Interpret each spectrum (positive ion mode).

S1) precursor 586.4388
586.439	100	C36H61NO3P+ (precursor)
130.159	55	C8H20N+
530.375	19
380.271	14
324.209	8
345.162	7	C20H26O3P+
128.143	5	C8H18N+
289.099	5	C16H18O3P+
57.071	5	C4H9+
474.314	5	C28H45NO3P+
74.097	4	C4H12N+
401.223	3
72.081	3	C4H10N+
402.808	3
342.980	2
531.785	2
268.147	2
64.978	2
Interpretation: Ion formula probably C36H61NO3P+. Confidence 0.64. Collision energy 30.

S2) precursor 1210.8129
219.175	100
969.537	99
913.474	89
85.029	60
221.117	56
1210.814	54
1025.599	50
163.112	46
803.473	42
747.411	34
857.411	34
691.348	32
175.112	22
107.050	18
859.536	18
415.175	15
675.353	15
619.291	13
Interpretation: Small ions: 163.112 C11H15O+, 107.050 C7H7O+, 85.029 C4H5O2+. No confident formula. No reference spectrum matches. Collision energy 30.

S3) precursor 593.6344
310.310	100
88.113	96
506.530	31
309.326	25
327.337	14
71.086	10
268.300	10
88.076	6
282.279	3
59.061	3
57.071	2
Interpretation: Ion formula probably C39H81N2O+. Collision energy 30.

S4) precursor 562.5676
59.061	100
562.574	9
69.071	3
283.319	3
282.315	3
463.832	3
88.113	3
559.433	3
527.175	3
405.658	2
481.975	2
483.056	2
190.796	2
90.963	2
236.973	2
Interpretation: Small ions: 59.061 C2H7N2+. Ranked ion formulas (unconfirmed): C36H72N3O+ (score 0.21, explains 44%). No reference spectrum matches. Collision energy 30.

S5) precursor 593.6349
59.061	100	C2H7N2+
88.113	91	C5H14N+
310.310	63
506.529	20
309.326	14
327.337	10
71.086	8	C5H11+
268.299	6
88.076	5	C4H10NO+
152.094	3
60.081	3
98.958	3
60.064	3
124.096	3
61.920	3
203.105	3
119.011	2
462.534	2
Interpretation: Ion formula probably C39H81N2O+. Confidence 0.66. Collision energy 30.

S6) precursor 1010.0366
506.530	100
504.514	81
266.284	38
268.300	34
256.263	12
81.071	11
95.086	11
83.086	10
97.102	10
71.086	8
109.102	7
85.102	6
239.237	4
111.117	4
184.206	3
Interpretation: Small ions: 109.102 C8H13+, 97.102 C7H13+, 95.086 C7H11+, 85.102 C6H13+, 83.086 C6H11+, 81.071 C6H9+. No confident formula. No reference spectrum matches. Collision energy 30.

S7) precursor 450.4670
450.467	100	C30H60NO+ (precursor)
256.264	9	C16H34NO+
50.051	3
57.071	3	C4H9+
88.076	2	C4H10NO+
69.071	2	C5H9+
83.086	2	C6H11+
55.055	2	C4H7+
212.237	1	C14H30N+
102.092	1	C5H12NO+
97.102	1	C7H13+
71.086	1	C5H11+
268.300	1	C18H38N+
50.053	1
116.107	1	C6H14NO+
74.061	1	C3H8NO+
85.102	1	C6H13+
200.201	1	C12H26NO+
Interpretation: [M+H]+ of C30H59NO; a weak lead is N-octyldocos-13-enamide, CCCCCCCCC=CCCCCCCCCCCCC(=O)NCCCCCCCC or something close to it. Confidence 0.51. Collision energy 30.

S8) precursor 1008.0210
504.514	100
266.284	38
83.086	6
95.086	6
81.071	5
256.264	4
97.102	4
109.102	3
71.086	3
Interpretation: Composition C68H131N2O2+; not identified further. Collision energy 30.

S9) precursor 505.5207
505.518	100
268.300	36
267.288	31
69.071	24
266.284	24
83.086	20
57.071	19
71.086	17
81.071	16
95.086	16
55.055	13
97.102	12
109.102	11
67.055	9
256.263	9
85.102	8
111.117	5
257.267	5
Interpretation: Small ions: 111.117 C8H15+, 109.102 C8H13+, 97.102 C7H13+, 95.086 C7H11+, 85.102 C6H13+, 83.086 C6H11+, 81.071 C6H9+. No confident formula. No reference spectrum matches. Collision energy 30.

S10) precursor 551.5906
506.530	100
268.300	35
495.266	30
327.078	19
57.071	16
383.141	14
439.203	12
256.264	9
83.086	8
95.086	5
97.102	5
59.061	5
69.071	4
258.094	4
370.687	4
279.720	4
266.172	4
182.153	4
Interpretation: Small ions: 95.086 C7H11+, 83.086 C6H11+. No confident formula. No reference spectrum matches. Collision energy 30.

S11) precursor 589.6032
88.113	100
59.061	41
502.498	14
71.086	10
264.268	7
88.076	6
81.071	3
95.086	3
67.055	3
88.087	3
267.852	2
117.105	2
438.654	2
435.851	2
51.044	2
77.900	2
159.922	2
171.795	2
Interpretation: Small ions: 88.113 C5H14N+, 88.076 C4H10NO+. No confident formula. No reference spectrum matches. Collision energy 30.

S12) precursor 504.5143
504.514	100	C34H66NO+ (precursor)
266.284	48	C18H36N+
69.071	16	C5H9+
83.086	13	C6H11+
81.071	10	C6H9+
55.055	10	C4H7+
95.086	9	C7H11+
57.071	9	C4H9+
97.102	9	C7H13+
71.086	7	C5H11+
109.102	6	C8H13+
256.263	5
67.055	5	C5H7+
85.102	5	C6H13+
56.056	4
111.117	3	C8H15+
123.117	3	C9H15+
156.175	2	C10H22N+
Interpretation: [M+H]+ of C34H65NO; a weak lead is N-[(9Z,12Z)-octadeca-9,12-dienyl]hexadecanamide, CCCCCC=CCC=CCCCCCCCCNC(=O)CCCCCCCCCCCCCCC or something close to it. Confidence 0.53. Collision energy 30.
Ranked candidates: N-[(9Z,12Z)-octadeca-9,12-dienyl]hexadecanamide, CCCCCC=CCC=CCCCCCCCCNC(=O)CCCCCCCCCCCCCCC as [M+H]+ 53% | N-[(Z)-18-hydroxyoctadec-9-enyl]hexadecanamide, CCCCCCCCCCCCCCCC(=O)NCCCCCCCCC=CCCCCCCCCO as [M+H-H2O]+ 5% | N-[(E,2S,3R)-3-hydroxyoctadec-4-en-2-yl]hexadecanamide, CCCCCCCCCCCCCC=CC(O)C(C)NC(=O)CCCCCCCCCCCCCCC as [M+H-H2O]+ 4% | other 38%

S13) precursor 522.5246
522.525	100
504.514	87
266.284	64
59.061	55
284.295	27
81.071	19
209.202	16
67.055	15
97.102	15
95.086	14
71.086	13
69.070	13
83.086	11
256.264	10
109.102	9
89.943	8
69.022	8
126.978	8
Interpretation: Composition C34H68NO2+; not identified further. Collision energy 30.

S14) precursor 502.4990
502.498	100	C34H64NO+ (precursor)
264.269	74	C18H34N+
81.071	42	C6H9+
95.086	38	C7H11+
67.055	30	C5H7+
109.102	28	C8H13+
57.071	14	C4H9+
123.117	13	C9H15+
69.071	12	C5H9+
83.086	10	C6H11+
71.086	9	C5H11+
256.263	9
55.055	7	C4H7+
137.133	6	C10H17+
121.101	6	C9H13+
135.117	5	C10H15+
156.175	5	C10H22N+
394.404	5
Interpretation: Ion formula probably C34H64NO+. Confidence 0.56. Collision energy 30.
Ranked candidates for C34H63NO [M+H]+: CCC=CCC=CCC=CCCCCCCCCNC(=O)CCCCCCCCCCCCCCC (in silico) 20% | other 80%

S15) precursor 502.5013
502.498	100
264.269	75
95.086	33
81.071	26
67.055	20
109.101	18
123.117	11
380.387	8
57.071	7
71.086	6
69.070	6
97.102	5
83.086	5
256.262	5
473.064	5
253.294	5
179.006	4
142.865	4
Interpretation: Small ions: 123.117 C9H15+, 109.101 C8H13+, 97.102 C7H13+, 95.086 C7H11+, 83.086 C6H11+, 81.071 C6H9+, 71.086 C5H11+, 69.070 C5H9+, 67.055 C5H7+. No confident formula. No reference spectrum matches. Collision energy 30.

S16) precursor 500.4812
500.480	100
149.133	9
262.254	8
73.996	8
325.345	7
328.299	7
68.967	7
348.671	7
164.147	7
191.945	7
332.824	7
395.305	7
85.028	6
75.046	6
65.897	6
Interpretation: Composition C32H63NNaO+; not identified further. Another ion of the same compound would help confirm this. Collision energy 30.

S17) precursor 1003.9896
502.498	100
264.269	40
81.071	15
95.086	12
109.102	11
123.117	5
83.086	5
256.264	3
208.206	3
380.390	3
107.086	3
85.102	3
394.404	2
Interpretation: The ion at 502.498 would be the monomer if this is a proton-bound dimer. Small ions: 123.117 C9H15+, 109.102 C8H13+, 95.086 C7H11+, 83.086 C6H11+, 81.071 C6H9+. No confident formula. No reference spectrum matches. Collision energy 30.

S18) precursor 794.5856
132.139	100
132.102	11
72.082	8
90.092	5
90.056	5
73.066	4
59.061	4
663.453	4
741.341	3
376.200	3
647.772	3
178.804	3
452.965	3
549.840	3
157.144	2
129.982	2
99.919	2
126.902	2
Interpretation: Small ions: 132.139 C7H18NO+, 132.102 C6H14NO2+, 90.092 C4H12NO+. No confident formula. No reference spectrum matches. Collision energy 30.

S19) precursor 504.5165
504.514	100	C34H66NO+ (precursor)
266.284	48	C18H36N+
95.086	16	C7H11+
69.071	15	C5H9+
83.086	12	C6H11+
81.071	12	C6H9+
256.264	9	C16H34NO+
109.102	9	C8H13+
97.102	9	C7H13+
57.071	8	C4H9+
55.055	7	C4H7+
67.055	7	C5H7+
71.086	7	C5H11+
123.117	4	C9H15+
85.102	4	C6H13+
56.056	3
111.117	3	C8H15+
142.159	2
Interpretation: [M+H]+ of C34H65NO; a weak lead is N-[(9Z,12Z)-octadeca-9,12-dienyl]hexadecanamide, CCCCCC=CCC=CCCCCCCCCNC(=O)CCCCCCCCCCCCCCC or something close to it. Confidence 0.54. Collision energy 30.
Ranked candidates: N-[(9Z,12Z)-octadeca-9,12-dienyl]hexadecanamide, CCCCCC=CCC=CCCCCCCCCNC(=O)CCCCCCCCCCCCCCC as [M+H]+ 54% | N-[(Z)-18-hydroxyoctadec-9-enyl]hexadecanamide, CCCCCCCCCCCCCCCC(=O)NCCCCCCCCC=CCCCCCCCCO as [M+H-H2O]+ 5% | N-[(E,2S,3R)-3-hydroxyoctadec-4-en-2-yl]hexadecanamide, CCCCCCCCCCCCCC=CC(O)C(C)NC(=O)CCCCCCCCCCCCCCC as [M+H-H2O]+ 4% | other 37%

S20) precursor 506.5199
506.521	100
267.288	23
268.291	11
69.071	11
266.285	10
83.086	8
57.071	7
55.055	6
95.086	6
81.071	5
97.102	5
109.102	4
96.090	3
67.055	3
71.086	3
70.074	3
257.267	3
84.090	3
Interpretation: Small ions: 109.102 C8H13+, 97.102 C7H13+, 95.086 C7H11+, 83.086 C6H11+, 81.071 C6H9+, 71.086 C5H11+, 69.071 C5H9+. No confident formula. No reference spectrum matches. Collision energy 30.

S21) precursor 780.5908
361.273	100
420.323	61
81.070	26	C6H9+
91.055	23	C7H7+
67.055	23	C5H7+
79.055	21	C6H7+
95.086	20	C7H11+
93.070	19	C7H9+
322.347	15
133.101	12	C10H13+
119.086	12	C9H11+
107.086	12	C8H11+
121.101	11	C9H13+
69.070	11	C5H9+
639.569	11
105.070	10	C8H9+
55.055	9	C4H7+
389.304	8
Interpretation: Composition C45H83NO7P+; not identified further. Class: Glycerophospholipids. Confidence 1.00. Collision energy 30.

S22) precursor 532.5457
532.546	100	C36H70NO+ (precursor)
294.315	19
266.284	17	C18H36N+
97.101	10	C7H13+
268.299	10
95.086	8	C7H11+
69.071	8	C5H9+
71.086	8	C5H11+
83.086	7	C6H11+
209.202	7
109.102	5	C8H13+
85.102	5	C6H13+
57.071	5	C4H9+
477.285	4
147.846	4
306.924	4
241.024	4
86.964	4
Interpretation: Composition C36H70NO+; not identified further. Confidence 0.92. Collision energy 30.
Ranked candidates: 12-hydroxy-N-[(Z)-octadec-9-enyl]octadecanamide, CCCCCCCCC=CCCCCCCCCNC(=O)CCCCCCCCCCC(O)CCCCCC as [M+H-H2O]+ 15% | N-[(9Z,12Z)-octadeca-9,12-dienyl]octadecanamide, CCCCCC=CCC=CCCCCCCCCNC(=O)CCCCCCCCCCCCCCCCC as [M+H]+ 12% | N-(18-hydroxyoctadecyl)octadec-9-enamide, CCCCCCCCC=CCCCCCCCC(=O)NCCCCCCCCCCCCCCCCCCO as [M+H-H2O]+ 4% | other 69%

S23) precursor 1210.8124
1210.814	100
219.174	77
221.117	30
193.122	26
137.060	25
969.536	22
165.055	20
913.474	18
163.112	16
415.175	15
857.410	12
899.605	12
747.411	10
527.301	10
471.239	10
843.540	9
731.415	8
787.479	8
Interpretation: Small ions: 163.112 C11H15O+. No confident formula. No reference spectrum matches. Collision energy 30.

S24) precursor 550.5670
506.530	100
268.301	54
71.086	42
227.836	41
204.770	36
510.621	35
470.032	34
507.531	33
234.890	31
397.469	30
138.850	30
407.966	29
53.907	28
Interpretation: Reads as inorganic or metal-containing ion. Confidence 0.65. Collision energy 30.

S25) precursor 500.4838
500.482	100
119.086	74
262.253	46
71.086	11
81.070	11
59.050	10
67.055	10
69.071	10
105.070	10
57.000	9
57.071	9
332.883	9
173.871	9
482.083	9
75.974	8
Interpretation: Small ions: 119.086 C9H11+, 105.070 C8H9+, 81.070 C6H9+, 71.086 C5H11+, 69.071 C5H9+, 67.055 C5H7+, 59.050 C3H7O+, 57.071 C4H9+. No confident formula. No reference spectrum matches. Collision energy 30.
